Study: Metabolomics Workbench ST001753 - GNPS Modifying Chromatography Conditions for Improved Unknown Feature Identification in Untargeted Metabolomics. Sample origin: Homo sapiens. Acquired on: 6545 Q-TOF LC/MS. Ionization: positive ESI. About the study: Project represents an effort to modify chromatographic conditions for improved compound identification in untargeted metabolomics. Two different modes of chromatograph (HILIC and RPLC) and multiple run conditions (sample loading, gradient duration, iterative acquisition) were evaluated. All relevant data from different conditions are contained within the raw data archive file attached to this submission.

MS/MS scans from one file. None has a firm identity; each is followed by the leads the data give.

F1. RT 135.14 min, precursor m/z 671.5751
- HIGH, over 33%: 671.5728 [C45H76NaO2+ precursor]
- MID, 8 to 33%: 303.2274 [C18H32NaO2+]
- LOW, up to 8%: 304.2337 369.3494
Which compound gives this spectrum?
A weak lead: CE 18:2, C45H76O2, [M+Na]+.

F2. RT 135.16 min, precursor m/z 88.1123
- HIGH, over 33%: 46.0659 [C2H8N+] 43.0548 [C3H7+]
- MID, 8 to 33%: 41.0393 [C3H5+] 44.0499 [C2H6N+] 60.0818 [C3H10N+] 88.1118 [C5H14N+ precursor]
- LOW, up to 8%: 55.9353
What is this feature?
Ion C5H14N+, likely [M+H]+ of C5H13N; structure open. Likely class: Organonitrogen compounds.
Ranked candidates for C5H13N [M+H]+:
N-ethylpropan-1-amine, CCCNCC 16%
N,N-dimethylpropan-1-amine, CCCN(C)C 8%
N-ethylpropan-2-amine, CCNC(C)C 4%
methanidyl-methyl-propan-2-ylazanium, [CH2-][NH+](C)C(C)C 3%
something else 69%

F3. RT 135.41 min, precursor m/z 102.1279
- HIGH, over 33%: 58.0658 [C3H8N+] 46.0658 [C2H8N+] 74.0970 [C4H12N+]
- MID, 8 to 33%: 102.1283 [C6H16N+ precursor] 72.0813 [C4H10N+]
- LOW, up to 8%: 44.0500 [C2H6N+] 59.0727
Identity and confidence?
[M+H]+ of C6H15N, probably Triethylamine, CCN(CC)CC. Likely class: Organonitrogen compounds.
Ranked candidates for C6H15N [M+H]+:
Triethylamine, CCN(CC)CC 80%
something else 20%

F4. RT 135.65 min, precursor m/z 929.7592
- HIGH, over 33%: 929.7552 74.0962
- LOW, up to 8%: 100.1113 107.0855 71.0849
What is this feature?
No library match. Formula: undetermined. Small ions: 100.1113 C6H14N+, 74.0962 C4H12N+.

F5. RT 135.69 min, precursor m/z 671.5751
- HIGH, over 33%: 671.5721 [C45H76NaO2+ precursor]
- MID, 8 to 33%: 303.2276 [C18H32NaO2+]
- LOW, up to 8%: 369.3501 304.2339 111.1147
Identity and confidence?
A weak lead: CE 18:2, C45H76O2, [M+Na]+.

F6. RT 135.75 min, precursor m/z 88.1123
- HIGH, over 33%: 46.0661 [C2H8N+] 43.0546 [C3H7+]
- MID, 8 to 33%: 41.0394 [C3H5+] 44.0501 [C2H6N+] 88.1121 [C5H14N+ precursor]
- LOW, up to 8%: 60.0813 [C3H10N+] 55.9581
Annotation?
Ion C5H14N+, likely [M+H]+ of C5H13N; structure open. Likely class: Organonitrogen compounds.
Ranked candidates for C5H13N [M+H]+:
N-ethylpropan-1-amine, CCCNCC 16%
N,N-dimethylpropan-1-amine, CCCN(C)C 8%
N-ethylpropan-2-amine, CCNC(C)C 4%
methanidyl-methyl-propan-2-ylazanium, [CH2-][NH+](C)C(C)C 3%
something else 69%

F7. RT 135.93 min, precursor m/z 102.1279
- HIGH, over 33%: 58.0657 [C3H8N+]
- MID, 8 to 33%: 74.0967 [C4H12N+] 46.0654 [C2H8N+] 102.1275 [C6H16N+ precursor] 72.0817 [C4H10N+] 44.0502 [C2H6N+]
- LOW, up to 8%: 57.0705 [C4H9+]
Best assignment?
[M+H]+ of C6H15N, probably Triethylamine, CCN(CC)CC. Likely class: Organonitrogen compounds.
Ranked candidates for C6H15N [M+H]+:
Triethylamine, CCN(CC)CC 80%
something else 20%

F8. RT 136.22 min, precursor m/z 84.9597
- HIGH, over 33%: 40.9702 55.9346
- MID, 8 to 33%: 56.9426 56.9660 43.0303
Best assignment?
Likely inorganic or metal-containing ion.
